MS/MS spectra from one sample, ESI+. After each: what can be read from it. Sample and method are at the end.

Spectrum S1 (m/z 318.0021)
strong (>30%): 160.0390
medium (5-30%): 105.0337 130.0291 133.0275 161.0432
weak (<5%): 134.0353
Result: Composition C11H13NO4PS2+; not identified further. RT = 309 s

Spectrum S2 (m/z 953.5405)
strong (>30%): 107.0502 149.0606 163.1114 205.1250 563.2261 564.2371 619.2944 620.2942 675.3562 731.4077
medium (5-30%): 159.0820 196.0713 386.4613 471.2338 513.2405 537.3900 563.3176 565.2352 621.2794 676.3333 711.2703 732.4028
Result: Best ion formula, uncertain: C57H77O12+. Confidence 0.58. RT = 420 s.
Fragment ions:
731.4077 C44H59O9+
711.2703 C41H43O11+
675.3562 C40H51O9+
621.2794 C39H41O7+
619.2944 C36H43O9+
565.2352 C32H37O9+
563.2261 C32H35O9+
537.3900 C35H53O4+
513.2405 C36H33O3+
163.1114 C11H15O+
149.0606 C9H9O2+
107.0502 C7H7O+

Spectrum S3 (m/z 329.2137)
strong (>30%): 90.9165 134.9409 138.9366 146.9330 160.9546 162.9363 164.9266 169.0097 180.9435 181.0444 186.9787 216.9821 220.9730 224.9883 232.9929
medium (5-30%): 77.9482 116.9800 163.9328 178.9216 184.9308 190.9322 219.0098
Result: Best ion formula, uncertain: C21H29O3+. Possibly formed in the source. Some main peaks are unassigned, so the spectrum may be mixed. RT = 461 s

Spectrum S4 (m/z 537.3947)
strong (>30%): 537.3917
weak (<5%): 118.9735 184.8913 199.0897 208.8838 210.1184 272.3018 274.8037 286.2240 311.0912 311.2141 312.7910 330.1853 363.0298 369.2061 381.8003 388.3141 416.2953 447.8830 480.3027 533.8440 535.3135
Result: Best ion formula, uncertain: C30H58NaO4S+. Another ion of the same compound would help confirm this. RT = 477 s

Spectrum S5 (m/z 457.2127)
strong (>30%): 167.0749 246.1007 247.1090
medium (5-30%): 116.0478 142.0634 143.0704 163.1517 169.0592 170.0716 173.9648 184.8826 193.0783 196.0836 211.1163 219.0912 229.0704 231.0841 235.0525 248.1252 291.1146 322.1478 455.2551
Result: Best ion formula, uncertain: C29H25N6+. A better scan would help confirm this. Some main peaks are unassigned, so the spectrum may be mixed. RT = 479 s

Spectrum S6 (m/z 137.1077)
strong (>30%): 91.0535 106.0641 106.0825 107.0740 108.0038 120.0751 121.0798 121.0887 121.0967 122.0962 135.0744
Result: Likely formula C8H12N2 ([M+H]+, ion C8H13N2+). RT = 522 s

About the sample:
MS platform: maXis
Run type: standard
Dose: 10 µM
Extract: methanol
Title: NIH Pharmacologically Active Library
Accession: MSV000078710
